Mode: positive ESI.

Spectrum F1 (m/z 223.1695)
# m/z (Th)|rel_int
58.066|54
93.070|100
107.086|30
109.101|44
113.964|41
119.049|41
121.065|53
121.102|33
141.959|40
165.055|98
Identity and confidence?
C14H23O2+; most likely C14H22O2 as [M+H]+. No structure assigned. Retention 3.9 min.
Annotated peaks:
- 93.070 C7H9+
- 107.086 C8H11+
- 109.101 C8H13+
- 119.049 C8H7O+
- 121.065 C8H9O+
- 121.102 C9H13+

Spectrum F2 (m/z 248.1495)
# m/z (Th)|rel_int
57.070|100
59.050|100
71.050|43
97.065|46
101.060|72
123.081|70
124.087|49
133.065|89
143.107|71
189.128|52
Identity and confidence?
Best ion formula, uncertain: C11H22NO5+. Retention 3.6 min.
Annotated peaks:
- 57.070 C4H9+
- 59.050 C3H7O+
- 71.050 C4H7O+
- 97.065 C6H9O+
- 101.060 C5H9O2+
- 123.081 C8H11O+
- 133.065 C9H9O+
- 143.107 C8H15O2+

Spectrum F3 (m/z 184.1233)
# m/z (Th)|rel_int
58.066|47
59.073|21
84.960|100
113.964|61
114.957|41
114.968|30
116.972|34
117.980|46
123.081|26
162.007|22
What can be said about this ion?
Unassigned. Retention 2.2 min.

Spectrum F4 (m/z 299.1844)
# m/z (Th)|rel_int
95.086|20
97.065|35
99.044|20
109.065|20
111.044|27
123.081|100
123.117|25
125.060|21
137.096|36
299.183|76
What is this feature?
Small ions: 137.096 C9H13O+, 125.060 C7H9O2+, 123.117 C9H15+, 123.081 C8H11O+, 111.044 C6H7O2+, 109.065 C7H9O+, 99.044 C5H7O2+, 97.065 C6H9O+, 95.086 C7H11+. Retention 3.6 min.

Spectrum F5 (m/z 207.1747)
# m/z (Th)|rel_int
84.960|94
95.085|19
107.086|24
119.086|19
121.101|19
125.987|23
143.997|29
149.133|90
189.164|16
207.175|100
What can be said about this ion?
Ion formula C14H23O+; adduct and structure open. Retention 3.8 min.
Annotated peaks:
- 95.085 C7H11+
- 107.086 C8H11+
- 119.086 C9H11+ loss of C5H12O
- 121.101 C9H13+ loss of C5H10O
- 149.133 C11H17+ loss of C3H6O
- 189.164 C14H21+ loss of H2O
- 207.175 C14H23O+ (precursor)
Candidates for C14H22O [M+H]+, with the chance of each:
- alpha-Irone, CC(=O)C=CC1C(C)=CCC(C)C1(C)C: 0.16
- C=C1CCCC2(C)CCC(CC(C)=O)C12: 0.04
- not listed: 0.80

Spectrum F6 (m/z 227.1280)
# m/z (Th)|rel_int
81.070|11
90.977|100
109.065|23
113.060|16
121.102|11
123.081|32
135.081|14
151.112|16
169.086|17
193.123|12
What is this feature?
Ion formula C12H19O4+; adduct and structure open. Retention 2.8 min.
Annotated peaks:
- 81.070 C6H9+
- 109.065 C7H9O+
- 113.060 C6H9O2+
- 121.102 C9H13+
- 123.081 C8H11O+
- 135.081 C9H11O+ loss of C3H8O3
- 151.112 C10H15O+ loss of C2H4O3
- 169.086 C9H13O3+ loss of C3H6O

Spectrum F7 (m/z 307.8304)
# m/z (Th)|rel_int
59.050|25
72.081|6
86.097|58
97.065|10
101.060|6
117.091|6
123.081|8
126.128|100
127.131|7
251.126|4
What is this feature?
Small ions: 101.060 C5H9O2+, 97.065 C6H9O+, 86.097 C5H12N+, 72.081 C4H10N+, 59.050 C3H7O+. Commonly read as 86.097 (leucine or isoleucine immonium), though other structures fit. Retention 2.9 min.

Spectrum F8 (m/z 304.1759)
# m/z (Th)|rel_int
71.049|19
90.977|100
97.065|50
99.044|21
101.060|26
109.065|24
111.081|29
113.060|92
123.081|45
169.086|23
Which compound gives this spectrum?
C14H26NO6+; most likely C14H22O6 as [M+NH4]+. No structure assigned. Retention 3.0 min.
Annotated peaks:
- 71.049 C4H7O+
- 97.065 C6H9O+
- 99.044 C5H7O2+
- 101.060 C5H9O2+
- 109.065 C7H9O+
- 111.081 C7H11O+
- 113.060 C6H9O2+
- 123.081 C8H11O+
- 169.086 C9H13O3+

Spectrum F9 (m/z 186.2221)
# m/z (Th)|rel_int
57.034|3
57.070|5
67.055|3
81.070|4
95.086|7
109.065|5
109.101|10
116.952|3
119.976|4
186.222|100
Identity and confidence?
Best ion formula, uncertain: C12H28N+. The call may need more than this one scan. Retention 3.9 min.

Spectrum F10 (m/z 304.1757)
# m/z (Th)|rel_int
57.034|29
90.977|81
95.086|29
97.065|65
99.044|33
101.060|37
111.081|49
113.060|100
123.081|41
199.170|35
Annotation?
Best ion formula, uncertain: C14H26NO6+. Retention 3.5 min.
Annotated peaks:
- 57.034 C3H5O+
- 95.086 C7H11+
- 97.065 C6H9O+
- 99.044 C5H7O2+
- 101.060 C5H9O2+
- 111.081 C7H11O+
- 113.060 C6H9O2+
- 123.081 C8H11O+
- 199.170 C12H23O2+

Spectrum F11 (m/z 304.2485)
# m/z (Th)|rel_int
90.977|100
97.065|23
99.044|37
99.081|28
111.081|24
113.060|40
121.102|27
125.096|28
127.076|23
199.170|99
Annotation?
Best ion formula, uncertain: C16H34NO4+. This ion alone may not settle the call. Retention 4.0 min.
Annotated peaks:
- 97.065 C6H9O+
- 99.044 C5H7O2+
- 99.081 C6H11O+
- 111.081 C7H11O+
- 113.060 C6H9O2+
- 121.102 C9H13+
- 125.096 C8H13O+
- 127.076 C7H11O2+
- 199.170 C12H23O2+

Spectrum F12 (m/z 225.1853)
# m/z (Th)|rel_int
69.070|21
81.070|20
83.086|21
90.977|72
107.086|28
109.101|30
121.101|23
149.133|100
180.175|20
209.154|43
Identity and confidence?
C14H25O2+; most likely C14H24O2 as [M+H]+. No structure assigned. Retention 3.7 min.
Annotated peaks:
- 69.070 C5H9+
- 81.070 C6H9+
- 83.086 C6H11+
- 107.086 C8H11+
- 109.101 C8H13+
- 121.101 C9H13+
- 149.133 C11H17+ loss of C3H8O2
- 209.154 C13H21O2+ loss of CH4

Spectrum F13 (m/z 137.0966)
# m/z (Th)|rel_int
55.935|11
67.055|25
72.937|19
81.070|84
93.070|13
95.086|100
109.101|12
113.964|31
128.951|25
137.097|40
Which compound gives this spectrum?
C9H13O+; most likely C9H12O as [M+H]+. No structure assigned. Retention 2.8 min.
Annotated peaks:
- 67.055 C5H7+ loss of C4H6O
- 81.070 C6H9+ loss of C3H4O
- 93.070 C7H9+ loss of C2H4O
- 95.086 C7H11+ loss of C2H2O
- 109.101 C8H13+ loss of CO
- 137.097 C9H13O+ (precursor)

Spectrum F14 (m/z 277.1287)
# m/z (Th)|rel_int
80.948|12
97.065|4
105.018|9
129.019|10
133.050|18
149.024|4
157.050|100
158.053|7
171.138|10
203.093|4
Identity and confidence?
Likely Triethyl citrate, CCOC(=O)CC(O)(CC(=O)OCC)C(=O)OCC (C12H20O7, [M+H]+). Retention 2.9 min.
Annotated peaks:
- 97.065 C6H9O+
- 105.018 C3H5O4+
- 129.019 C5H5O4+
- 133.050 C5H9O4+
- 149.024 C8H5O3+
- 157.050 C7H9O4+
- 171.138 C10H19O2+
Candidates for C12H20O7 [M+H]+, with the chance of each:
- Triethyl citrate, CCOC(=O)CC(O)(CC(=O)OCC)C(=O)OCC: 0.71
- CCOC(=O)C1OC(C)(OCC)OC1C(=O)OCC: 0.05
- 2,5-diethoxy-3-ethoxycarbonyl-5-oxopentanoic acid, CCOC(=O)CC(C(=O)OCC)C(OCC)C(=O)O: 0.03
- triethyl 1-hydroxypropane-1,2,3-tricarboxylate, CCOC(=O)CC(C(=O)OCC)C(O)C(=O)OCC: 0.03
- not listed: 0.18

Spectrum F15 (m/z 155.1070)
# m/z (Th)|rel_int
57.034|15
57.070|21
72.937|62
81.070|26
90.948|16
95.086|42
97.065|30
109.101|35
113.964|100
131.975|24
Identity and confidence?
Ion formula C9H15O2+; adduct and structure open. Retention 2.4 min.

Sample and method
Sample metadata: a blank or control run
